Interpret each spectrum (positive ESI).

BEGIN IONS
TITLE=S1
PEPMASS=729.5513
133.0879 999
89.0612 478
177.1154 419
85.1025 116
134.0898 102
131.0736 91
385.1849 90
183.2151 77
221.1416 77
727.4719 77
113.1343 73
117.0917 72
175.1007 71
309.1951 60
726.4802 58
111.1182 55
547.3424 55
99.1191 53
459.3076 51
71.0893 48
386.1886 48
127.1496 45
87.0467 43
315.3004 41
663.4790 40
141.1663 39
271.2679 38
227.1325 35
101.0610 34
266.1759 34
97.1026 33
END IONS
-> Fragments with one fitting formula: 113.1343 C8H17+, 111.1182 C8H15+, 89.0612 C4H9O2+, 85.1025 C6H13+. No confident formula. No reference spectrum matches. tR 7.3 min.

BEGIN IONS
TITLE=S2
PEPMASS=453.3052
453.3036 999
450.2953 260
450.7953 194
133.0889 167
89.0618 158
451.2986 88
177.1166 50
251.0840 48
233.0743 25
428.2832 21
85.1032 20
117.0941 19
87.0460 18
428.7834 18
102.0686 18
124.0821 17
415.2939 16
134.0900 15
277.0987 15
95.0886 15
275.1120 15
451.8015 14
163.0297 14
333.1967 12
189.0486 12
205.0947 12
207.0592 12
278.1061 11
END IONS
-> Fragments with one fitting formula: 89.0618 C4H9O2+, 87.0460 C4H7O2+, 85.1032 C6H13+. No confident formula. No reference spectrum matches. tR 7.2 min.

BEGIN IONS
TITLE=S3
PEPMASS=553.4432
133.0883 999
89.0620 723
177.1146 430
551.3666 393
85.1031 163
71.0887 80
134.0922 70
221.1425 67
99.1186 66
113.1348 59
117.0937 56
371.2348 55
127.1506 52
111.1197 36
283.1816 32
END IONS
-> Fragments with one fitting formula: 99.1186 C7H15+, 85.1031 C6H13+. No confident formula. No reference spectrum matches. tR 7.3 min.

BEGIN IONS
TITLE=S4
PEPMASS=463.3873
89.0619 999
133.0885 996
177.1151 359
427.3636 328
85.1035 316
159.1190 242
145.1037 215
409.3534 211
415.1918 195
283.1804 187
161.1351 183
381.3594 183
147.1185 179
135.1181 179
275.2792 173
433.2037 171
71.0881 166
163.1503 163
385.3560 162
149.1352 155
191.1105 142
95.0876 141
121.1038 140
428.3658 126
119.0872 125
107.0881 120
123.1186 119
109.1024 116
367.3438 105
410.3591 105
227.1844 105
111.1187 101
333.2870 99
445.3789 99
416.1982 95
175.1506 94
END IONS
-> Mass differences fit 2 H2O to 427.3636, 3 H2O to 409.3534. Fragments with one fitting formula: 163.1503 C12H19+, 135.1181 C10H15+, 123.1186 C9H15+, 111.1187 C8H15+, 109.1024 C8H13+, 95.0876 C7H11+. No confident formula. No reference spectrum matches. tR 7.3 min.

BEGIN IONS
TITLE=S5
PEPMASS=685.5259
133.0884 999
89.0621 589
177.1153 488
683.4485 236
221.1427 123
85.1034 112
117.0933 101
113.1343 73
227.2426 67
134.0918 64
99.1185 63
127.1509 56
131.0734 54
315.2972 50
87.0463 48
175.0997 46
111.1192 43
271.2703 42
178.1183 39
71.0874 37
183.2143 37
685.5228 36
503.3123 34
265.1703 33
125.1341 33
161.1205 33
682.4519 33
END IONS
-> Fragments with one fitting formula: 117.0933 C6H13O2+, 113.1343 C8H17+, 99.1185 C7H15+. No confident formula. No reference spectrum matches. tR 7.2 min.

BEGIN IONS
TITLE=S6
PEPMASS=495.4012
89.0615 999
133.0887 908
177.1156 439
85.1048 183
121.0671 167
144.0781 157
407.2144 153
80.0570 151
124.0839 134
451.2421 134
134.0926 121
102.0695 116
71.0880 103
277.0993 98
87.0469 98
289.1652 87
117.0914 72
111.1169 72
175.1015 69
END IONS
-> Fragments with one fitting formula: 111.1169 C8H15+, 89.0615 C4H9O2+. No confident formula. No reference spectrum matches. tR 7.1 min.

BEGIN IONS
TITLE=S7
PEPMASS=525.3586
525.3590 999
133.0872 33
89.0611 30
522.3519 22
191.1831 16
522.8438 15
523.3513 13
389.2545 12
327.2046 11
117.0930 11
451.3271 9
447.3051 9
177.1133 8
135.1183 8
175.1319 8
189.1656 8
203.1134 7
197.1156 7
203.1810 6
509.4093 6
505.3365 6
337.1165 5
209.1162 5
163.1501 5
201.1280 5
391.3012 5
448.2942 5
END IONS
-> Fragments with one fitting formula: 163.1501 C12H19+, 135.1183 C10H15+, 117.0930 C6H13O2+, 89.0611 C4H9O2+. No confident formula. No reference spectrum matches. tR 7.7 min.

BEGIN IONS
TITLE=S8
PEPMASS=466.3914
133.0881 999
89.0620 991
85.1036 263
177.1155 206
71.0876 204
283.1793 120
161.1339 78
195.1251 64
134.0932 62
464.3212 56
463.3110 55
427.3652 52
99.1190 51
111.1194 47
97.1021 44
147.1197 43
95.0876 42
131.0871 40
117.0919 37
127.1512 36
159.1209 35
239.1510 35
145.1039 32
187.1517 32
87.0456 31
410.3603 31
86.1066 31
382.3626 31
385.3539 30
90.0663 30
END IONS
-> Fragments with one fitting formula: 99.1190 C7H15+, 71.0876 C5H11+. No confident formula. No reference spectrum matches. tR 7.3 min.

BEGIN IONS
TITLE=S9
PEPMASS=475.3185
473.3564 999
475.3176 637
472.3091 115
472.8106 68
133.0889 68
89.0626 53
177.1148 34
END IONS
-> Best ion formula, uncertain: C27H43N2O5+. This spectrum alone may not be enough to confirm it. Much of the strong signal is not assigned to this ion. tR 7.2 min.

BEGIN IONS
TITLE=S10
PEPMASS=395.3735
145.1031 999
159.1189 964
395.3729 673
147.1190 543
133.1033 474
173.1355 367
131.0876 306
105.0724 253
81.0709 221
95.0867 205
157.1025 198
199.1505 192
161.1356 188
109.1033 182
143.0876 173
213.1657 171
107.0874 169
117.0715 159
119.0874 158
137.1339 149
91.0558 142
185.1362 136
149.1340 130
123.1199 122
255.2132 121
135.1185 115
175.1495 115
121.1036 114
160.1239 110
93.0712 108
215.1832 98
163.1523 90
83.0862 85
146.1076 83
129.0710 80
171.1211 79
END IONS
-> Fragments with one fitting formula: 149.1340 C11H17+, 137.1339 C10H17+, 135.1185 C10H15+, 109.1033 C8H13+, 107.0874 C8H11+, 95.0867 C7H11+, 93.0712 C7H9+, 83.0862 C6H11+, 81.0709 C6H9+. No confident formula. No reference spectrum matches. tR 7.7 min.

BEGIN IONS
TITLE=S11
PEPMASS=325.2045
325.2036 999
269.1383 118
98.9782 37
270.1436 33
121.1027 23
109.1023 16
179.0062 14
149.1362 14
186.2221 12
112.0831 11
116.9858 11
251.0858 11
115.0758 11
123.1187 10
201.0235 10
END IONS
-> Fragments with one fitting formula: 123.1187 C9H15+, 121.1027 C9H13+, 109.1023 C8H13+. No confident formula. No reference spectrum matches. tR 7.4 min.

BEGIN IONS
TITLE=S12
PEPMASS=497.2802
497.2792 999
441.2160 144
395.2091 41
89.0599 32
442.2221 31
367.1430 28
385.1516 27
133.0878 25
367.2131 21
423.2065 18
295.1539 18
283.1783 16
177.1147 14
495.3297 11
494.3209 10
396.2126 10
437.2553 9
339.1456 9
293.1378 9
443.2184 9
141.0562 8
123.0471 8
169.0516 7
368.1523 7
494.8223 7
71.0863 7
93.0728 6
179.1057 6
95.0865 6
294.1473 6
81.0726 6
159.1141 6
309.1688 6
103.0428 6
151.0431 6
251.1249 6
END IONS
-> Mass differences fit C4H8 to 441.2160. Fragments with one fitting formula: 89.0599 C4H9O2+. No confident formula. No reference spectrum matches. tR 7.7 min.

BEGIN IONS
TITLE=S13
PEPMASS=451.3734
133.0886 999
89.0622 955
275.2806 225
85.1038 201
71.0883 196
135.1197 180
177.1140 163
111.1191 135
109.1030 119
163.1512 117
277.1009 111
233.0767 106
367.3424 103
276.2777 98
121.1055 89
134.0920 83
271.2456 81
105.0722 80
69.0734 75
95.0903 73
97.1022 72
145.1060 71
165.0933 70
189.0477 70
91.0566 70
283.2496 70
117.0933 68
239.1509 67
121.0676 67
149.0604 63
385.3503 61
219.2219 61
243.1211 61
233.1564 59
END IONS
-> Fragments with one fitting formula: 111.1191 C8H15+, 109.1030 C8H13+, 97.1022 C7H13+. No confident formula. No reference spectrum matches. tR 7.1 min.

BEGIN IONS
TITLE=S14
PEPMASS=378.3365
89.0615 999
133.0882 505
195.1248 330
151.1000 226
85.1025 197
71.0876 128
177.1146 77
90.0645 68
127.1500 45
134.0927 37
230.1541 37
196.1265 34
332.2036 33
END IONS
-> Fragments with one fitting formula: 89.0615 C4H9O2+, 85.1025 C6H13+, 71.0876 C5H11+. No confident formula. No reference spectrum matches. tR 7.4 min.

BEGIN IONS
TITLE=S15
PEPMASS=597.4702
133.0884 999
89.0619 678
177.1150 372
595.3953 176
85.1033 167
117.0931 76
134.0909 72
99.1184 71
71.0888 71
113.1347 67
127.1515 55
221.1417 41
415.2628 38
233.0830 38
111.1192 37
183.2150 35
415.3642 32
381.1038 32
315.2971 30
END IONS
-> Fragments with one fitting formula: 117.0931 C6H13O2+, 113.1347 C8H17+, 99.1184 C7H15+, 85.1033 C6H13+. No confident formula. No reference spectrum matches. tR 7.3 min.

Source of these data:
Instrument: maXis
Run details: dose: high; material: swab
Project: International Space Station Swab Testing - Maxis
Repository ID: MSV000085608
